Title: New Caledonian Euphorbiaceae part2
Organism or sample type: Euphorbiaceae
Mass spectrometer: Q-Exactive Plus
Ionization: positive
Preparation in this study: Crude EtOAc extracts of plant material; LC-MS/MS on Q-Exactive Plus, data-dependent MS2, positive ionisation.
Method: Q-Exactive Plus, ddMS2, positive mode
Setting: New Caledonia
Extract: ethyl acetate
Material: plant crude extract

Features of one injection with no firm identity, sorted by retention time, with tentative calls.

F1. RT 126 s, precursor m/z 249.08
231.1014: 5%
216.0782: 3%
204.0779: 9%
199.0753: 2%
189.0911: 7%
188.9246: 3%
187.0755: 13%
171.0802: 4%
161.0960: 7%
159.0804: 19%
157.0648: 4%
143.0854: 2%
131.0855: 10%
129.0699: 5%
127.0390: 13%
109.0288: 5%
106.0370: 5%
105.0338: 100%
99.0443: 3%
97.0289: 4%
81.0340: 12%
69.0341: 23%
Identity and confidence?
By mass alone: 131.0855 C10H11+, 127.0390 C6H7O3+, 81.0340 C5H5O+, 69.0341 C4H5O+.

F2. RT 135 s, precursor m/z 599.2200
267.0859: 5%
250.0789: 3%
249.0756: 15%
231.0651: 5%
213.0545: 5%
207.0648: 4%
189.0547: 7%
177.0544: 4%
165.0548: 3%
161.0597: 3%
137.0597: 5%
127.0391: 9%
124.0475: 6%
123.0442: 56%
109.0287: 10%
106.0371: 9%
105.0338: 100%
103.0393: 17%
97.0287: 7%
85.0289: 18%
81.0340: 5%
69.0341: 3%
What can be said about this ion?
By mass alone: 127.0391 C6H7O3+, 123.0442 C7H7O2+, 109.0287 C6H5O2+, 103.0393 C4H7O3+, 97.0287 C5H5O2+, 85.0289 C4H5O2+, 81.0340 C5H5O+.

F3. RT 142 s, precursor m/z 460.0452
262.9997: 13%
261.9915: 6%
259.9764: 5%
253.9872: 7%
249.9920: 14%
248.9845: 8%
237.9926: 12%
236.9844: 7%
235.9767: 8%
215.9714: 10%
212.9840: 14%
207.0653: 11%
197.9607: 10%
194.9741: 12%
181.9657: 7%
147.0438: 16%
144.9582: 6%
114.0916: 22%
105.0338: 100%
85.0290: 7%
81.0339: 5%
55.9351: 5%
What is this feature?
By mass alone: 114.0916 C6H12NO+, 85.0290 C4H5O2+.

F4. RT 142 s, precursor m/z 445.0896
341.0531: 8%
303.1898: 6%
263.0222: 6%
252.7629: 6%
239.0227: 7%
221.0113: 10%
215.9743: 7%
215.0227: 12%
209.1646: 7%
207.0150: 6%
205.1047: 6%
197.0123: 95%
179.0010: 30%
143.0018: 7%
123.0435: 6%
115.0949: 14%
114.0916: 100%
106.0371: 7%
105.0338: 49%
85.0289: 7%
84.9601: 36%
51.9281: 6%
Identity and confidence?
By mass alone: 114.0916 C6H12NO+, 85.0289 C4H5O2+.

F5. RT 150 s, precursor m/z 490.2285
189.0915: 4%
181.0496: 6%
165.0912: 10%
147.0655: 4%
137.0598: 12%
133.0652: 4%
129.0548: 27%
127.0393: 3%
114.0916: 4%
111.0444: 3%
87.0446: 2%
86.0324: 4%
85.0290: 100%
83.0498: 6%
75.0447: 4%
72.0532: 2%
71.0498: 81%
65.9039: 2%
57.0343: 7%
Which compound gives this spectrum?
By mass alone: 129.0548 C6H9O3+, 85.0290 C4H5O2+, 83.0498 C5H7O+, 71.0498 C4H7O+.

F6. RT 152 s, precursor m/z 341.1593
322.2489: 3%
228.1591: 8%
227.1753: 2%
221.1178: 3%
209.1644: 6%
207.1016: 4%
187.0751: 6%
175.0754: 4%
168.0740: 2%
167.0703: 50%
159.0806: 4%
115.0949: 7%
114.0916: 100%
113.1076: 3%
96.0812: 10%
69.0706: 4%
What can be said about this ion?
By mass alone: 114.0916 C6H12NO+, 96.0812 C6H10N+.

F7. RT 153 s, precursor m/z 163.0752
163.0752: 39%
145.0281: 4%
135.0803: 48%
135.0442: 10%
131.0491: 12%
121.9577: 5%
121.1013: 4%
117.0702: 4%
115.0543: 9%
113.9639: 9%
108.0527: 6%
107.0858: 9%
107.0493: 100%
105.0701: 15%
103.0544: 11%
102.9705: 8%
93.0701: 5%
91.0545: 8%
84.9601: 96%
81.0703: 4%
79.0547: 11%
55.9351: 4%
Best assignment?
By mass alone: 135.0803 C9H11O+, 115.0543 C9H7+, 107.0858 C8H11+, 107.0493 C7H7O+, 105.0701 C8H9+, 103.0544 C8H7+, 91.0545 C7H7+, 79.0547 C6H7+.

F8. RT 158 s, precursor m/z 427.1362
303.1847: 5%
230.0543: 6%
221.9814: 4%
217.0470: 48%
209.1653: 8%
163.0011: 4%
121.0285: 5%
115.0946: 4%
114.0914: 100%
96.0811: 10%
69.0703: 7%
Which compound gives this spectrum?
By mass alone: 114.0914 C6H12NO+, 96.0811 C6H10N+, 69.0703 C5H9+.
